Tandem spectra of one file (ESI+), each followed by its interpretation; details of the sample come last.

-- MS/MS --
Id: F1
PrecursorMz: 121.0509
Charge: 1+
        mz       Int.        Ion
  121.0509       1000 C5H5N4+ (precursor)
   94.0399        503 C4H4N3+ loss of HCN
   67.0295        199 C3H3N2+ loss of C2H2N2
   65.0393        109
   77.0392         65
   52.0186         59 C3H2N+ loss of C2H3N3
   91.0555         27
  104.0243         25
  103.0518         23
   93.0347         21
   52.0310         17
   40.0184         14
   41.0387         13
   79.0522         13
Interpretation: [M+H]+ of C5H4N4, probably Purine, c1ncc2nc[nH]c2n1.
Structure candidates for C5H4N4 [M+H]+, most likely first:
  Purine, c1ncc2nc[nH]c2n1 (0.82)
  something else (0.18)

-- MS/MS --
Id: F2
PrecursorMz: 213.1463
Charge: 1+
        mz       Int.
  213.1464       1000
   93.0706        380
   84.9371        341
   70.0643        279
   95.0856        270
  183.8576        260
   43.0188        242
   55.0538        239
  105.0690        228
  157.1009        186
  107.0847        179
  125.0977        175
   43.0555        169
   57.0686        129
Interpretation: Small ions: 107.0847 C8H11+, 55.0538 C4H7+.

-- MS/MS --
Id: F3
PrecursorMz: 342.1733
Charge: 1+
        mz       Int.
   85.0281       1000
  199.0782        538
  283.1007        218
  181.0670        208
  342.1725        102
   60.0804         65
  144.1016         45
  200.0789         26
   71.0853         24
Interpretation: Ranked ion formulas (unconfirmed): C17H28NO4S+ (score 0.53, explains 62%). If right, neutral C17H27NO4S, [M+H]+. Under C17H28NO4S+: main product ions: 283.1007 C14H19O4S+, 199.0782 C10H15O2S+, 181.0670 C10H13OS+, 144.1016 C7H14NO2+, 85.0281 C4H5O2+, 60.0804 C3H10N+.

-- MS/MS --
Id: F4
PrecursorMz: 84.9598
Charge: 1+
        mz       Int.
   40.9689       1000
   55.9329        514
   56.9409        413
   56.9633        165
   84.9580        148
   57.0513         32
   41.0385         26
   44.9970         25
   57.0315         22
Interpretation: Likely inorganic or metal-containing ion.

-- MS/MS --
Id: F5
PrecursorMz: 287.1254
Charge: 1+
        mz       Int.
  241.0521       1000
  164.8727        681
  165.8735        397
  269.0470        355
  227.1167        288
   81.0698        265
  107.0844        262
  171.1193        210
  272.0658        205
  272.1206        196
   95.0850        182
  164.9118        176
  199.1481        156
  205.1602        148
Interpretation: Best ion formula, uncertain: C15H20NaO4+. Some main peaks are unassigned, so the spectrum may be mixed.

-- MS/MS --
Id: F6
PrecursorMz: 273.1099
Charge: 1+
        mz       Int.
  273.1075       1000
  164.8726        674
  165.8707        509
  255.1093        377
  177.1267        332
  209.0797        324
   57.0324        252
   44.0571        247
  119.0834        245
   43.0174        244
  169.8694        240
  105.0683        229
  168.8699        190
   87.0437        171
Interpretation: Small ions: 87.0437 C4H7O2+, 43.0174 C2H3O+.

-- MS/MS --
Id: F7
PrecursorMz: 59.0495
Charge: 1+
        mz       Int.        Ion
   43.0179       1000 C2H3O+ loss of CH4
   44.0260        380
   41.0396        167
   42.0340         96
   59.0477         22
Interpretation: Best ion formula, uncertain: C3H7O+.
Structure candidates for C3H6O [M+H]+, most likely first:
  Propanal, CCC=O (0.17)
  something else (0.83)

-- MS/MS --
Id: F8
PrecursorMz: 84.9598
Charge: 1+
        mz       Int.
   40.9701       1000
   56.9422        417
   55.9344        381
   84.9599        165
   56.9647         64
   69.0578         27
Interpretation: Likely inorganic or metal-containing ion.

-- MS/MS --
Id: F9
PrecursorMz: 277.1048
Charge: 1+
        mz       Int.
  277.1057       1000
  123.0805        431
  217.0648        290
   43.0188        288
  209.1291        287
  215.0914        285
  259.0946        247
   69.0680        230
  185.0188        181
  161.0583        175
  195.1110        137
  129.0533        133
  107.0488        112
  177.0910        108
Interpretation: Best ion formula, uncertain: C13H18NaO5+.

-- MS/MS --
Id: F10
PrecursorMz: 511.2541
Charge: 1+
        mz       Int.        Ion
  299.2005       1000 C20H27O2+
  317.2109        375 C20H29O3+
  271.2052        313 C19H27O+
  141.0178        201  C6H5O4+
  253.1952        190  C19H25+
  300.2033        109
  219.1364         98
  335.2209         85 C20H31O4+
  494.1921         73
  476.1792         58
  318.2121         40
  281.1895         35
  243.2104         34
  163.1110         30
Interpretation: C26H39O10+; most likely C26H38O10 as [M+H]+. No structure assigned.

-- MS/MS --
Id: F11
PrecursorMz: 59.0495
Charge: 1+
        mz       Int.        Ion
   43.0181       1000 C2H3O+ loss of CH4
   44.0263        356
   41.0389        159 C3H5+ loss of H2O
   59.0489         53 C3H7O+ (precursor)
Interpretation: Best ion formula, uncertain: C3H7O+.
Structure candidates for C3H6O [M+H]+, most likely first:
  Propanal, CCC=O (0.17)
  something else (0.83)

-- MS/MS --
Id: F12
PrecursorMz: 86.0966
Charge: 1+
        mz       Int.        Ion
   41.0394       1000 C3H5+ loss of C2H7N
   44.0497        546 C2H6N+ loss of C3H6
   43.0538        340 C3H7+ loss of C2H5N
   41.9766        222
   56.0500        222 C3H6N+ loss of C2H6
   57.9340        170
   40.9708         97
   53.0393         94
   57.9412         85
   58.0653         73 C3H8N+ loss of C2H4
   56.9367         46
   70.0659         44 C4H8N+ loss of CH4
   71.0719         40
Interpretation: Best ion formula, uncertain: C5H12N+. This spectrum alone may not be enough to confirm it.

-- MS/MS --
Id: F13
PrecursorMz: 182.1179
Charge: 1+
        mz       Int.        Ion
   80.0496       1000   C5H6N+
   94.0652        406 C6H8N+ loss of C4H8O2
  136.1122        189 C9H14N+ loss of CH2O2
   68.0499        152   C4H6N+
   43.0549        147    C3H7+
  126.0551         75 C6H8NO2+ loss of C4H8
   69.0700         67    C5H9+
   41.0391         44    C3H5+
   73.0289         40
   73.0646         28
   67.0419         23
Interpretation: [M+H]+ of C10H15NO2; best candidate, uncertain: 4-methyl-2-(1h-pyrrol-1-yl)pentanoic acid, CC(C)CC(C(=O)O)n1cccc1. Class: Carboxylic acids and derivatives.
Structure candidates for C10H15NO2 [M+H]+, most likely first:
  4-methyl-2-(1h-pyrrol-1-yl)pentanoic acid, CC(C)CC(C(=O)O)n1cccc1 (0.70)
  3-methyl-2-(pyrrol-1-ylmethyl)butanoic acid, CC(C)C(Cn1cccc1)C(=O)O (0.03)
  something else (0.27)

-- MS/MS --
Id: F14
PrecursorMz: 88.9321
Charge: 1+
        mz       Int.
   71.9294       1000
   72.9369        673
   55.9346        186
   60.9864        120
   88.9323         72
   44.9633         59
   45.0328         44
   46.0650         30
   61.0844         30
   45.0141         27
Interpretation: Likely inorganic or metal-containing ion.

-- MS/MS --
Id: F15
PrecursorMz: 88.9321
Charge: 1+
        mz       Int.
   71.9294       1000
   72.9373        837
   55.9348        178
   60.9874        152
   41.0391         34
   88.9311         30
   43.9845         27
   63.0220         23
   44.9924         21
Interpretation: Likely inorganic or metal-containing ion.

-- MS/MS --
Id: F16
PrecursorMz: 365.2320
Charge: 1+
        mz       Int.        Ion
  269.1895       1000 C19H25O+ loss of C2H8O4
  121.0640        680   C8H9O+
  365.2284        379 C21H33O5+ (precursor)
  172.1328        357
  311.2013        201 C21H27O2+ loss of 3 H2O
  329.2099        181 C21H29O3+ loss of 2 H2O
  185.1320        146  C14H17+
  147.1167        139  C11H15+
   61.0283        131  C2H5O2+
  123.0794        130  C8H11O+
  149.1311        110
  293.1859        104
  251.1778        102
   97.0650        101   C6H9O+
Interpretation: Best ion formula, uncertain: C21H33O5+.
Structure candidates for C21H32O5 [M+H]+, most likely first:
  20alpha-Dihydrocortisol, CC12CCC(=O)C=C1CCC1C2C(O)CC2(C)C1CCC2(O)C(O)CO (0.48)
  CC12C(=CC(=O)CC1O)CCC1C2CCC2(C)C1CCC2(O)C(O)CO (0.04)
  something else (0.48)

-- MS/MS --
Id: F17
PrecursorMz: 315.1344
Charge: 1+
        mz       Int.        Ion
  315.1339       1000 C17H19N2O4+ (precursor)
   85.0282        451  C4H5O2+
  287.1378        361 C16H19N2O3+ loss of CO
   86.0314        192
  269.1275        163 C16H17N2O2+ loss of CH2O2
  243.1122        155 C14H15N2O2+ loss of C3H4O2
  174.0916        141 C11H12NO+
  136.0752        129 C8H10NO+
  191.0814        129 C10H11N2O2+
  148.0749        129 C9H10NO+
  300.1122        110
  297.1236         82 C17H17N2O3+ loss of H2O
  138.0542         71 C7H8NO2+
  161.0723         67
Interpretation: Best ion formula, uncertain: C17H19N2O4+.

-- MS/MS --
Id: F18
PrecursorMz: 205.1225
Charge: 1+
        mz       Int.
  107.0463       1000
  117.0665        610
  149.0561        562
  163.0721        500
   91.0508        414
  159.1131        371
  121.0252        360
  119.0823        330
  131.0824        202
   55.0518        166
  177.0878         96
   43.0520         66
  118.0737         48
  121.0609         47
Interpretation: Best ion formula, uncertain: C13H17O2+. This spectrum alone may not be enough to confirm it. Some main peaks are unassigned, so the spectrum may be mixed.

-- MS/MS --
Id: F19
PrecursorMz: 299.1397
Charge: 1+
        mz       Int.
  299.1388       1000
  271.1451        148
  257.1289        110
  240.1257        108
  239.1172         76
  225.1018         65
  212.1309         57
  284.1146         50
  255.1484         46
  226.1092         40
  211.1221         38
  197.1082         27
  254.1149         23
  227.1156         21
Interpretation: Precursor loses CO to 271.1451, C2H2O to 257.1289, CO2 to 255.1484, C2H4O2 to 239.1172.

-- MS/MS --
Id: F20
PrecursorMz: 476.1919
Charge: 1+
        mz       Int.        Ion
  300.1593       1000 C18H22NO3+
  215.0699        958 C13H11O3+
  112.0760        599 C6H10NO+
  476.1905        299 C24H30NO9+ (precursor)
   86.0965        197  C5H12N+
  187.0754         90 C12H11O2+
  216.0722         86
   84.0806         75  C5H10N+
  164.1068         74 C10H14NO+
   69.0697         74    C5H9+
  169.0638         66  C12H9O+
  173.0580         53
  197.0592         51 C13H9O2+
  149.0594         33
Interpretation: C24H30NO9+; most likely C24H29NO9 as [M+H]+. No structure assigned.

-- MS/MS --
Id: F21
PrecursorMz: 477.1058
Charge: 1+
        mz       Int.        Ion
  301.0732       1000 C16H14ClN2O2+
  283.0621        474 C16H12ClN2O+
  255.0683        315 C15H12ClN2+
  256.0721         56
  299.1397         43 C17H19N2O3+
  181.1232         41
  284.0687         41 C13H15ClNO4+
  302.1497         38
  359.0410         34
  171.0979         31
  248.1801         31
  159.0800         31
  419.0830         31
  352.0447         31
Interpretation: [M+H]+ of C22H21ClN2O8; probably CN1C(=O)C(OC2OC(C(=O)O)C(O)C(O)C2O)N=C(c2ccccc2)c2cc(Cl)ccc21 or a near isomer. Class: Organooxygen compounds.
Structure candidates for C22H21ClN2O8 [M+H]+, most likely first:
  CN1C(=O)C(OC2OC(C(=O)O)C(O)C(O)C2O)N=C(c2ccccc2)c2cc(Cl)ccc21 (0.70)
  something else (0.30)

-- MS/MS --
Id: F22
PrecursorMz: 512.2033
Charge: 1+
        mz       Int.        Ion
  494.1915       1000 C26H28N3O7+ loss of H2O
  476.1808        994 C26H26N3O6+ loss of 2 H2O
  466.1968        254 C25H28N3O6+ loss of CH2O2
  448.1860        177 C25H26N3O5+ loss of CH2O2 + H2O
  512.2028        170 C26H30N3O8+ (precursor)
  495.1947        117
  477.1855        109
  313.1176         96 C17H17N2O4+
  318.2141         76
  300.2032         69
  194.0806         65 C10H12NO3+
  301.1175         41 C16H17N2O4+
  467.1962         32
  484.2043         31
Interpretation: C26H30N3O8+; most likely C26H29N3O8 as [M+H]+. No structure assigned.

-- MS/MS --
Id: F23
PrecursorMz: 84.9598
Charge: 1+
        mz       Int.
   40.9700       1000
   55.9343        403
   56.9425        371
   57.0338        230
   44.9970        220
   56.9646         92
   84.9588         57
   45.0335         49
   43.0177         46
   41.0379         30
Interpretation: Likely inorganic or metal-containing ion.

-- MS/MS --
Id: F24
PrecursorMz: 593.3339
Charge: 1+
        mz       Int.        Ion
  593.3328       1000 C33H45N4O6+ (precursor)
  344.1733        224 C19H24N2O4+•
  468.2484        156 C26H34N3O5+
  469.2553        112 C26H35N3O5+•
  343.1660         99 C19H23N2O4+
   70.0650         18   C4H8N+
  345.1728         17
  470.2608         16
   86.0967          7
  271.1421          6
  285.1597          6
Interpretation: C33H45N4O6+; most likely C33H44N4O6 as [M+H]+. No structure assigned. Class: Tetrapyrroles and derivatives.
Structure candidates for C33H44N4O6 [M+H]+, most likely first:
  CCC1=C(C)C(Cc2[nH]c(C=C3N=C(CC4NC(=O)C(C)C4CC)C(C)=C3CCC(=O)O)c(CCC(=O)O)c2C)NC1=O (in silico) (0.16)
  something else (0.84)

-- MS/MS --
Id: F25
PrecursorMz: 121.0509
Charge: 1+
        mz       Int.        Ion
  121.0506       1000 C5H5N4+ (precursor)
   94.0399        576 C4H4N3+ loss of HCN
   67.0296        216 C3H3N2+ loss of C2H2N2
   77.0377        101
   52.0185         90 C3H2N+ loss of C2H3N3
   65.0391         67
  103.0539         50
   79.0540         30
   67.0540         26
   40.0187         26 C2H2N+ loss of C3H3N3
   51.0224         26
   91.0542         22
   72.9865         20
   79.9427         19
Interpretation: [M+H]+ of C5H4N4; best candidate, uncertain: Purine, c1ncc2nc[nH]c2n1. This spectrum alone may not be enough to confirm it.
Structure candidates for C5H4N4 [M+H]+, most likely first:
  Purine, c1ncc2nc[nH]c2n1 (0.59)
  something else (0.41)

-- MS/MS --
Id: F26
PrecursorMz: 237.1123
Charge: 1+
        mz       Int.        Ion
  135.0799       1000  C9H11O+
  195.1030        443
  193.0855        304 C11H13O3+ loss of C2H4O
  147.0795        256 C10H11O+ loss of C3H6O3
  177.0898        251 C11H13O2+ loss of C2H4O2
  149.0964        235 C10H13O+ loss of C3H4O3
  119.0855        167   C9H11+
   93.0699        162    C7H9+
  133.0642        149   C9H9O+
  107.0844        123   C8H11+
   91.0543        112    C7H7+
  131.0846        111  C10H11+
  121.0634        101
   79.0529         90
Interpretation: Best ion formula, uncertain: C13H17O4+. This spectrum alone may not be enough to confirm it.

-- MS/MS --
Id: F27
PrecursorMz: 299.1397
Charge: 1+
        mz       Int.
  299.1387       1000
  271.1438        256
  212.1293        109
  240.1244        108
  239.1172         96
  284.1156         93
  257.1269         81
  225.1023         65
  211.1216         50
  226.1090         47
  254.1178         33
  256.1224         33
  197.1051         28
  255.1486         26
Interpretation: Precursor loses CO to 271.1438, CO2 to 255.1486, CH3NO to 254.1178, C2H4O2 to 239.1172.

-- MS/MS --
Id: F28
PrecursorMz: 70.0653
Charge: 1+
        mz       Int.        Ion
   70.0653       1000 C4H8N+ (precursor)
   43.0545        230 C3H7+ loss of HCN
   68.0496        120
   43.0420         52
   44.0490         38 C2H6N+ loss of C2H2
   42.0433         36
   53.0374         30
   41.0396          5
Interpretation: C4H8N+; most likely C4H7N as [M+H]+. No structure assigned.
Structure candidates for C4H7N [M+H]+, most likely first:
  1-Pyrroline, C1=NCCC1 (0.37)
  something else (0.63)

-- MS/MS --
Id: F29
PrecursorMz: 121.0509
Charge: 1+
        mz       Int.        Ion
  121.0508       1000 C5H5N4+ (precursor)
   94.0399        493 C4H4N3+ loss of HCN
   67.0289        254 C3H3N2+ loss of C2H2N2
   77.0390         82
   52.0187         71 C3H2N+ loss of C2H3N3
   91.0532         60
   93.0696         48
   79.9425         31
   44.9914         26
  104.0568         25
   65.0383         23
  105.0665         21
   43.0289         20
   43.0542         20
Interpretation: [M+H]+ of C5H4N4; best candidate, uncertain: Purine, c1ncc2nc[nH]c2n1. This spectrum alone may not be enough to confirm it.
Structure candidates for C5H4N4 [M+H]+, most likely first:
  Purine, c1ncc2nc[nH]c2n1 (0.59)
  something else (0.41)

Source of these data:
Sample origin: Homo sapiens
Acquired on: 6545 Q-TOF LC/MS
Dose: 50 uL injection
Project: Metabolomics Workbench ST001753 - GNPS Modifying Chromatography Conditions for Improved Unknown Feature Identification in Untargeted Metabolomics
